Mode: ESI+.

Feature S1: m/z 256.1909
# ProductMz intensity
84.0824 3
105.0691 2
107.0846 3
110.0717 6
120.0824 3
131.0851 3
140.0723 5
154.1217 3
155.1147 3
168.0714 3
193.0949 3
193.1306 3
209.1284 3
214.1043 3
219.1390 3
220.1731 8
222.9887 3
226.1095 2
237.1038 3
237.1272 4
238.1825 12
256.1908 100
Likely formula C14H25NO3 ([M+H]+, ion C14H26NO3+). Retention 2.2 min.

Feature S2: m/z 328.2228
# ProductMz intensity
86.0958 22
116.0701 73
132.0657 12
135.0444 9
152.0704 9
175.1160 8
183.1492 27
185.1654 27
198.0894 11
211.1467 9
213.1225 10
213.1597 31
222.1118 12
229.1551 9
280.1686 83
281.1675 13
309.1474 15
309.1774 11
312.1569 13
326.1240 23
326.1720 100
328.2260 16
Best ion formula, uncertain: C16H30N3O4+. Retention 2.1 min.

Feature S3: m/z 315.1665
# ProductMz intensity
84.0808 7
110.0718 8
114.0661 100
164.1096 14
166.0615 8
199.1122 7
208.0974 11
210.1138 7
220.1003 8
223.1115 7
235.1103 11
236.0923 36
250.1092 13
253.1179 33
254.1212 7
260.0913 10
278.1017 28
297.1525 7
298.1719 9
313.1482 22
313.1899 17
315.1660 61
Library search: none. No confident formula. Low-mass fragments fit 84.0808 C5H10N+. Retention 2.2 min.

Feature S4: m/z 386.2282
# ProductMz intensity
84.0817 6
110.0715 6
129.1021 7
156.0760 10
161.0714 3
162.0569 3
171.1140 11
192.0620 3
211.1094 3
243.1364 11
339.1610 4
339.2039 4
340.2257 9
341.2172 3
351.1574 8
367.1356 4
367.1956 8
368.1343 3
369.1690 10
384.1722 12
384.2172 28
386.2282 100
Best ion formula, uncertain: C18H32N3O6+. This scan alone may not settle the call. Retention 2.0 min.

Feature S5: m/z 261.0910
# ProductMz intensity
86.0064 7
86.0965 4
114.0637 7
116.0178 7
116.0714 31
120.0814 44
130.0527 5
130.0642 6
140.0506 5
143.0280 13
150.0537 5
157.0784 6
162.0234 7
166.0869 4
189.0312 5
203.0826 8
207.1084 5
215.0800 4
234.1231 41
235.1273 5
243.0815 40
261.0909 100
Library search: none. No confident formula. Neutral losses: H2O to 243.0815. Low-mass fragments fit 120.0814 C8H10N+, 116.0714 C5H10NO2+, 86.0965 C5H12N+. Often a marker: 120.0814 (phenylalanine immonium); isomers are possible. Retention 2.2 min.

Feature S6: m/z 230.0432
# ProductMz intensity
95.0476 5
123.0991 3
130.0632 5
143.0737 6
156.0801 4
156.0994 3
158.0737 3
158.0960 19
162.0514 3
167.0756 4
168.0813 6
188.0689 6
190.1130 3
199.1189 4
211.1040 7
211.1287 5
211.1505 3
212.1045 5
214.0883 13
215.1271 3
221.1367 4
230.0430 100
Composition C10H9NNaO4+; not identified further. This ion alone may not settle the call. Retention 2.1 min.

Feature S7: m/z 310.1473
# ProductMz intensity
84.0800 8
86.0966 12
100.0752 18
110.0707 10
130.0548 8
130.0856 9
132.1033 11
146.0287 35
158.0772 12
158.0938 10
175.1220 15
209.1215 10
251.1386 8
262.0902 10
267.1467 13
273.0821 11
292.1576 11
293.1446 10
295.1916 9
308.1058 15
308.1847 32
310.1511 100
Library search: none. No confident formula. Neutral losses: C6H12O6 to 130.0856. Low-mass fragments fit 132.1033 C6H14NO2+, 86.0966 C5H12N+, 84.0800 C5H10N+. Often a marker: 86.0966 (leucine or isoleucine immonium), 84.0800 (lysine or pipecolate immonium); isomers are possible. Retention 2.1 min.

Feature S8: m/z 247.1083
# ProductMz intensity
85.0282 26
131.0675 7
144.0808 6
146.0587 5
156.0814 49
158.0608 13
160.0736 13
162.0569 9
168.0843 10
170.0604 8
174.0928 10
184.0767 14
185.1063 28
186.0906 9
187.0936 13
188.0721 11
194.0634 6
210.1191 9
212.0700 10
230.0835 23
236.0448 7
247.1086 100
Likely formula C13H14N2O3 ([M+H]+, ion C13H15N2O3+). Confidence 0.84. Retention 2.0 min.
Fragment ions: 85.0282 C4H5O2+ loss of C9H10N2O; 144.0808 C10H10N+ loss of C3H5NO3; 156.0814 C11H10N+ loss of C2H5NO3; 158.0608 C10H8NO+ loss of C3H7NO2; 170.0604 C11H8NO+ loss of C2H7NO2; 174.0928 C11H12NO+ loss of C2H3NO2; 184.0767 C12H10NO+ loss of CH5NO2; 185.1063 C12H13N2+ loss of CH2O3; 186.0906 C12H12NO+ loss of CH3NO2; 188.0721 C11H10NO2+ loss of C2H5NO; 212.0700 C13H10NO2+ loss of H2O + NH3; 247.1086 C13H15N2O3+ precursor
Chance of each structure for C13H14N2O3 [M+H]+: O=C(O)C1Cc2c([nH]c3ccccc23)C(CO)N1, p=15%; 2-amino-5-(1H-indol-3-yl)-4-oxopentanoic acid, NC(CC(=O)Cc1c[nH]c2ccccc12)C(=O)O, p=3%; none of these, p=82%

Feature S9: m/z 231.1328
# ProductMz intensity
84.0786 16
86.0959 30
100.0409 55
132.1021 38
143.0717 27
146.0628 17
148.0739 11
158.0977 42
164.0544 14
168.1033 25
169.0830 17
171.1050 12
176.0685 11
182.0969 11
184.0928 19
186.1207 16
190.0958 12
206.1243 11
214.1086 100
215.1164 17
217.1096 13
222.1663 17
Best ion formula, uncertain: C10H19N2O4+. This scan alone may not settle the call. Retention 2.2 min.

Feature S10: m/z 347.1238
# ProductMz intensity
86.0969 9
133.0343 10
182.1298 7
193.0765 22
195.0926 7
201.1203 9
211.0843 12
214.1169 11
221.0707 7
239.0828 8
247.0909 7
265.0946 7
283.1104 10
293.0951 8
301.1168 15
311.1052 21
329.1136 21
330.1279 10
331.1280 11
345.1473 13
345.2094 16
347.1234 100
Likely formula C17H18N2O6 ([M+H]+, ion C17H19N2O6+). Retention 2.2 min.

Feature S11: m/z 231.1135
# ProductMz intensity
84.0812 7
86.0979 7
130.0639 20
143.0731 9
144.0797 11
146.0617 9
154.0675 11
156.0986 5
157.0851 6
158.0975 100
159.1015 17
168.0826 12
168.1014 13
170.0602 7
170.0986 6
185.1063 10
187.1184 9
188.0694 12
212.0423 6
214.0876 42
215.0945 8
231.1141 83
[M+H]+ of C13H14N2O2, probably Tetrahydroharman-3-carboxylic acid, CC1NC(C(=O)O)Cc2c1[nH]c1ccccc21. Likely class: Harmala alkaloids. This scan alone may not settle the call. Confidence 0.79. Retention 2.1 min.
Fragment ions: 84.0812 C5H10N+ loss of C8H5NO2; 158.0975 C11H12N+ loss of C2H3NO2; 170.0602 C11H8NO+ loss of C2H7NO; 185.1063 C12H13N2+ loss of CH2O2; 214.0876 C13H12NO2+ loss of NH3; 231.1141 C13H15N2O2+ precursor
Chance of each structure for C13H14N2O2 [M+H]+: Tetrahydroharman-3-carboxylic acid, CC1NC(C(=O)O)Cc2c1[nH]c1ccccc21, p=79%; none of these, p=21%

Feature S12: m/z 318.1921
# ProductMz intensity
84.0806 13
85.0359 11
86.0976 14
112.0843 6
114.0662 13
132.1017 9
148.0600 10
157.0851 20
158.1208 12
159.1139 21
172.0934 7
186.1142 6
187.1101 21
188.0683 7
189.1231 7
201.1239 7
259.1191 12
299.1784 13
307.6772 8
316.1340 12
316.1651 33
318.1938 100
Best ion formula, uncertain: C15H28NO6+. The call may need more than this one scan. Retention 2.2 min.

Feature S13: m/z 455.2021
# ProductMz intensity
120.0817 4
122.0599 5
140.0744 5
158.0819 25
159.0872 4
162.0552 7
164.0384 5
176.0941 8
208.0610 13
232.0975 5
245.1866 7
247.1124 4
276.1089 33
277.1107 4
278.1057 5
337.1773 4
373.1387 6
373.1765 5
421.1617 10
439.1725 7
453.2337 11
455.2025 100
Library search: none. Tentative formulas, best first: C21H31N2O9+, score 0.11. Low-mass fragments fit 158.0819 C7H12NO3+, 120.0817 C8H10N+. Retention 2.0 min.

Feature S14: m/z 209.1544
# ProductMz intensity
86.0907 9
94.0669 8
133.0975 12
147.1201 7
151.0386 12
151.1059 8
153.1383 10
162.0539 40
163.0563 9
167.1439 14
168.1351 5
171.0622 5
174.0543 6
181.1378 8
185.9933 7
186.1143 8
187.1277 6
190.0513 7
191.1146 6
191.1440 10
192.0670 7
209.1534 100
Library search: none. No confident formula. Neutral losses: H2O to 191.1440, C2H2O to 167.1439. Low-mass fragments fit 167.1439 C11H19O+. Retention 2.2 min.

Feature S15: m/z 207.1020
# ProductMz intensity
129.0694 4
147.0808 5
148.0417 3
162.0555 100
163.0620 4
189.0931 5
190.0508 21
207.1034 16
Reads as calcium adduct ion (CaC6H19N2O3+). Confidence 0.51. Retention 2.0 min.

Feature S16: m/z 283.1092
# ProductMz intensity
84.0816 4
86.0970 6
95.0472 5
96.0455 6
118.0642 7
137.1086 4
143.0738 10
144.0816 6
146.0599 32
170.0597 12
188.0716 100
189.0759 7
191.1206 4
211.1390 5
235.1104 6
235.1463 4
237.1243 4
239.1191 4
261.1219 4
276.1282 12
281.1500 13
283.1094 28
Best ion formula, uncertain: C16H15N2O3+. Likely class: Indoles and derivatives. Confidence 0.60. Retention 2.2 min.
Fragment ions: 96.0455 C5H6NO+ loss of C11H9NO2; 118.0642 C8H8N+ loss of C8H7NO3; 144.0816 C10H10N+ loss of C6H5NO3; 146.0599 C9H8NO+ loss of C7H7NO2; 170.0597 C11H8NO+ loss of C5H7NO2; 188.0716 C11H10NO2+ loss of C5H5NO; 283.1094 C16H15N2O3+ precursor

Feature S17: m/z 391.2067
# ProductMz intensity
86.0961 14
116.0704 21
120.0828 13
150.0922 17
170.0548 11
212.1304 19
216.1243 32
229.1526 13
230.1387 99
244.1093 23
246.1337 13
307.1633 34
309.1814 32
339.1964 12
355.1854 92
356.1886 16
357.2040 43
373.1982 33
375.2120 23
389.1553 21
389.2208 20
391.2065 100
Likely formula C17H30N2O8 ([M+H]+, ion C17H31N2O8+). Likely class: Carboxylic acids and derivatives. Confidence 0.77. Retention 2.0 min.
Fragment ions: 86.0961 C5H12N+; 116.0704 C5H10NO2+; 150.0922 C9H12NO+; 212.1304 C14H16N2+•; 216.1243 C10H18NO4+ loss of C7H13NO4; 230.1387 C11H20NO4+ loss of C6H11NO4; 244.1093 C15H16O3+•; 246.1337 C11H20NO5+ loss of C6H11NO3; 309.1814 C16H25N2O4+ loss of CH6O4; 355.1854 C17H27N2O6+ loss of 2 H2O; 373.1982 C17H29N2O7+ loss of H2O; 391.2065 C17H31N2O8+ precursor

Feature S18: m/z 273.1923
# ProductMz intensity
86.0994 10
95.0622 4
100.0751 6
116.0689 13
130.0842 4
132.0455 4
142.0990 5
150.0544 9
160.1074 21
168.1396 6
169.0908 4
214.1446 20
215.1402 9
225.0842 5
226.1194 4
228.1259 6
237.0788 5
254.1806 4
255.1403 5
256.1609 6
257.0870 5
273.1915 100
Composition C12H25N4O3+; not identified further. This scan alone may not settle the call. Retention 2.2 min.

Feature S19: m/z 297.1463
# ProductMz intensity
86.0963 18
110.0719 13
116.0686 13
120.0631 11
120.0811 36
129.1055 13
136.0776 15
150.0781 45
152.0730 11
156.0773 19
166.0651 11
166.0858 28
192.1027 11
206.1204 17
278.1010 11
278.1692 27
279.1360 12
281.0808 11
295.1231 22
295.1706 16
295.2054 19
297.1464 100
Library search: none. No confident formula. Neutral losses: H2O to 279.1360. Low-mass fragments fit 120.0811 C8H10N+, 86.0963 C5H12N+. Often a marker: 120.0811 (phenylalanine immonium), 86.0963 (leucine or isoleucine immonium); isomers are possible. Retention 2.0 min.

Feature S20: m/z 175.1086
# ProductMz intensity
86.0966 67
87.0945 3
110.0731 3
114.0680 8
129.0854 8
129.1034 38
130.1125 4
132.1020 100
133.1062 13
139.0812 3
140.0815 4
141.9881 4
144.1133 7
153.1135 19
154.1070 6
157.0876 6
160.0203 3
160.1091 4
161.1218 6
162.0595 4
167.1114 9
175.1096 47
Likely formula C7H14N2O3 ([M+H]+, ion C7H15N2O3+). This scan alone may not settle the call. Confidence 0.82. Retention 2.1 min.
Fragment ions: 86.0966 C5H12N+ loss of C2H3NO3; 129.1034 C6H13N2O+ loss of CH2O2; 132.1020 C6H14NO2+ loss of HNCO; 175.1096 C7H15N2O3+ precursor

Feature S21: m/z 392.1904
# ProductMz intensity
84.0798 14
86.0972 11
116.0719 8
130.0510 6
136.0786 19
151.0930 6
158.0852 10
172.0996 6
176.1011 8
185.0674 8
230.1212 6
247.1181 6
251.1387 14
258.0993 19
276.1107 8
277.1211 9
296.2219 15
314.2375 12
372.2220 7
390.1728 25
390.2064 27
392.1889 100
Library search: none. No confident formula. Low-mass fragments fit 116.0719 C5H10NO2+, 86.0972 C5H12N+, 84.0798 C5H10N+. Often a marker: 86.0972 (leucine or isoleucine immonium), 84.0798 (lysine or pipecolate immonium); isomers are possible. Retention 2.2 min.

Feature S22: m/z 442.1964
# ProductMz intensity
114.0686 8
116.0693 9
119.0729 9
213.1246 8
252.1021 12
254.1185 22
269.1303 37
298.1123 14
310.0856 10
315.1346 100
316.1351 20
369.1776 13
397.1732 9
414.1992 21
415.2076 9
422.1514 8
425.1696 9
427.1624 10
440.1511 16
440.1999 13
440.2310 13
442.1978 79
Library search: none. No confident formula. Retention 2.2 min.

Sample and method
Species: Mus musculus
Instrument: maXis
Preparation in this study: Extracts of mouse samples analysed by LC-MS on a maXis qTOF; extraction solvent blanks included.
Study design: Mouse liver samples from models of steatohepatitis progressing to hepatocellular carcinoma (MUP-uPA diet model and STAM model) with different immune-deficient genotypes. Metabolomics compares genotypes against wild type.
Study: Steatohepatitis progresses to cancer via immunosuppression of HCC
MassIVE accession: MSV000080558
